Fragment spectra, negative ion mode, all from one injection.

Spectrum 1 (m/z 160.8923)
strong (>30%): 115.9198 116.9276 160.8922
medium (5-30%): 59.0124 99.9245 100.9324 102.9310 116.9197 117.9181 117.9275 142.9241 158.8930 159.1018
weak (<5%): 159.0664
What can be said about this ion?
Reads as inorganic or metal-containing ion. (p = 0.80). Retention 954 s. CE 24.

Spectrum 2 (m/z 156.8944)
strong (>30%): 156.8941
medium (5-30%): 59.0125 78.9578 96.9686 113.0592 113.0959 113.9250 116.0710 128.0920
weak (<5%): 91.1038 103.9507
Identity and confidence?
Unknown. The spectrum may be mixed. Retention 954 s. CE 24.

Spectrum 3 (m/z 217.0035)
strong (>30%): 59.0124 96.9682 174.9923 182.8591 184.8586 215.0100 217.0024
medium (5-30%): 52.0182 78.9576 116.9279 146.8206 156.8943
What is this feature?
Reads as inorganic or metal-containing ion. (p = 0.80) The spectrum may be mixed. Retention 954 s. CE 24.

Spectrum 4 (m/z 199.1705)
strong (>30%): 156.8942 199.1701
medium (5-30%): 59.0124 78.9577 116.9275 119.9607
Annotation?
Reads as inorganic or metal-containing ion. A better scan would help confirm this. (p = 0.78) The spectrum may be mixed. Retention 954 s. CE 24.

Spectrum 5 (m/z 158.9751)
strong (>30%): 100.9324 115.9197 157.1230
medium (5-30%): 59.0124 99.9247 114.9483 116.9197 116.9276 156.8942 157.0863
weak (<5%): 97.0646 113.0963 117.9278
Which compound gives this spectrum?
Reads as inorganic or metal-containing ion. (p = 0.80) The spectrum may be mixed. Retention 954 s. CE 24.

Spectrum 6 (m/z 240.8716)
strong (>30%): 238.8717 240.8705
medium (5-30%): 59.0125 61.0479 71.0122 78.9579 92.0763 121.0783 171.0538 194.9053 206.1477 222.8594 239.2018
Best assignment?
Reads as inorganic or metal-containing ion. A better scan would help confirm this. (p = 0.78) The spectrum may be mixed. Retention 955 s. CE 24.

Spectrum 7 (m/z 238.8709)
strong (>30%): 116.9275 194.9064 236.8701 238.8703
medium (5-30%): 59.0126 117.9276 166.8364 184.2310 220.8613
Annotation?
Reads as inorganic or metal-containing ion. (p = 0.80). Retention 955 s. CE 24.

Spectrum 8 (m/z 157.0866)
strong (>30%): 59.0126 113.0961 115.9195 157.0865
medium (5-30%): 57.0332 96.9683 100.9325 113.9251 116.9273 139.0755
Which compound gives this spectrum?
Losses from the precursor: H2O to 139.0755, CO2 to 113.0961. The spectrum may be mixed. Retention 956 s. CE 24.

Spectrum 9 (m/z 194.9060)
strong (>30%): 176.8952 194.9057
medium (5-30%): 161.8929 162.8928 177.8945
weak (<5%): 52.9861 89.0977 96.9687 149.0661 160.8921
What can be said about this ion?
Reads as inorganic or metal-containing ion. (p = 0.80). Retention 956 s. CE 24.

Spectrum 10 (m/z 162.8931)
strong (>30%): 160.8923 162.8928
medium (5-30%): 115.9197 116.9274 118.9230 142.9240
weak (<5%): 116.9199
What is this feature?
Reads as inorganic or metal-containing ion. (p = 0.80). Retention 957 s. CE 24.

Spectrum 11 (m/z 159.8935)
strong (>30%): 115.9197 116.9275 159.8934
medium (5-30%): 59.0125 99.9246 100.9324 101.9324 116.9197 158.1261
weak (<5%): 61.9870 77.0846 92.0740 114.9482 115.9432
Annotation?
Reads as inorganic or metal-containing ion. (p = 0.80). Retention 957 s. CE 24.

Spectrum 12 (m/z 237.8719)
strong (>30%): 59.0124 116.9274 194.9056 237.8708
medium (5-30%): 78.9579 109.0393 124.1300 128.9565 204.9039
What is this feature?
Reads as inorganic or metal-containing ion. (p = 0.80). Retention 957 s. CE 24.

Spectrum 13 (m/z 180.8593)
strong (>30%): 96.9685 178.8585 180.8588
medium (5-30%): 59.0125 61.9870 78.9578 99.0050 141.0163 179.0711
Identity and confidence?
Reads as inorganic or metal-containing ion. (p = 0.80). Retention 958 s. CE 24.

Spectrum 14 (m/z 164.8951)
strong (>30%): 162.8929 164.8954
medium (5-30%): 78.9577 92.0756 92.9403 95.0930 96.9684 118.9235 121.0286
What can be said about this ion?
Reads as inorganic or metal-containing ion. (p = 0.80). Retention 958 s. CE 24.

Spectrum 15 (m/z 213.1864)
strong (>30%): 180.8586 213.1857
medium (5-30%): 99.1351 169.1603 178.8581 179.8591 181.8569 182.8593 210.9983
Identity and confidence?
Reads as inorganic or metal-containing ion. (p = 0.80) The spectrum may be mixed. Retention 959 s. CE 24.

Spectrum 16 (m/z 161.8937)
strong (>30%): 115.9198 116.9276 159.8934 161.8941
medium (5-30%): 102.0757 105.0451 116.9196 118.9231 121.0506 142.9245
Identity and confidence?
Reads as inorganic or metal-containing ion. (p = 0.80). Retention 959 s. CE 24.

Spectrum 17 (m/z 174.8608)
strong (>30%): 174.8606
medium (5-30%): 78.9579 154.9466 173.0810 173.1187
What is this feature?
Reads as inorganic or metal-containing ion. (p = 0.80). Retention 960 s. CE 24.

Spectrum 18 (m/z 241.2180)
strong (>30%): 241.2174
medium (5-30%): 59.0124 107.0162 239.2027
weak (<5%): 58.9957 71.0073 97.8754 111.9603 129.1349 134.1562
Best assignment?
Tentative composition C15H29O2-. Retention 960 s. CE 24.

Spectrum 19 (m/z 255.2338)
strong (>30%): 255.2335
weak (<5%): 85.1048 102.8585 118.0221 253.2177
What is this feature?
Ion C16H31O2-, likely [M-H]- of C16H32O2; structure open. Retention 961 s. CE 24.

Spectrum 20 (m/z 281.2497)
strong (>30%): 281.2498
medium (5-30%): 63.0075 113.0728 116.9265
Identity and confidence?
Tentative composition C18H33O2-. A better scan would help confirm this. Retention 962 s. CE 24.

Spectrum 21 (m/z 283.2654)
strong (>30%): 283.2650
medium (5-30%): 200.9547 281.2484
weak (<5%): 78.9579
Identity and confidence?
Ion C18H35O2-, likely [M-H]- of C18H36O2; structure open. Retention 962 s. CE 24.

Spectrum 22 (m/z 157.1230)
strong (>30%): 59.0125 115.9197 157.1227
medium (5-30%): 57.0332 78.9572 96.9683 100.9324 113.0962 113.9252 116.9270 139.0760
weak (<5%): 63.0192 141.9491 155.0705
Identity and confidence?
Not annotated. The spectrum may be mixed. Retention 963 s. CE 24.

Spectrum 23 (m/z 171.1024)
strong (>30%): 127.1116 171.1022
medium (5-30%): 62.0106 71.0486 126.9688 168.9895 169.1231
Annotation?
Tentative composition C9H15O3-. A better scan would help confirm this. Retention 964 s. CE 24.

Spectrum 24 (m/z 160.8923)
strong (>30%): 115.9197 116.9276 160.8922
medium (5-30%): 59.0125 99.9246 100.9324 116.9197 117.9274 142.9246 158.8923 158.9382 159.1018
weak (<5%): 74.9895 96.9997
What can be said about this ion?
Reads as inorganic or metal-containing ion. (p = 0.80). Retention 964 s. CE 24.

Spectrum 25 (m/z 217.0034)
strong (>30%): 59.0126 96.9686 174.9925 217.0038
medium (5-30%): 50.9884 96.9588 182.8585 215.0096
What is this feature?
Reads as inorganic or metal-containing ion. A better scan would help confirm this. (p = 0.78). Retention 964 s. CE 24.

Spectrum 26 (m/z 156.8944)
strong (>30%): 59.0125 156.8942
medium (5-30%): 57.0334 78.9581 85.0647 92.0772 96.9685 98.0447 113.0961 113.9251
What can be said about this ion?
Not annotated. The spectrum may be mixed. Retention 965 s. CE 24.

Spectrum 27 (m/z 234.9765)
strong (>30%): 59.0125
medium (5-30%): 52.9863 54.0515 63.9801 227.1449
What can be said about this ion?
Candidate ion formulas, none certain: C6H4ClN2O6- (62% of fragment height); C4H9ClO7P- (62% of fragment height). The spectrum may be mixed. Retention 965 s. CE 24.

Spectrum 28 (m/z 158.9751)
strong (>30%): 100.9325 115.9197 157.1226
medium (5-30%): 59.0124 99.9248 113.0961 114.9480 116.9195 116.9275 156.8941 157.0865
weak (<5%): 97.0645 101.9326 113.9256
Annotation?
Reads as inorganic or metal-containing ion. (p = 0.80) The spectrum may be mixed. Retention 965 s. CE 24.

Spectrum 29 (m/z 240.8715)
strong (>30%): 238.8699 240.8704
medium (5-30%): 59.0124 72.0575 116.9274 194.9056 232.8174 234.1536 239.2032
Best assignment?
Reads as inorganic or metal-containing ion. (p = 0.80) The spectrum may be mixed. Retention 965 s. CE 24.

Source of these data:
Organism: Homo sapiens
Acquired on: Thermo Q Exactive Orbitrap
Genotype: IFITM3 overexpression
Strain: K562
Material: cultured cells
Sample: chromatography: Reversed phase; ACQUITY UPLC HSS T3 (150 x 2.1mm,1.8um); group: K562 Oe-IFITM3
Dataset: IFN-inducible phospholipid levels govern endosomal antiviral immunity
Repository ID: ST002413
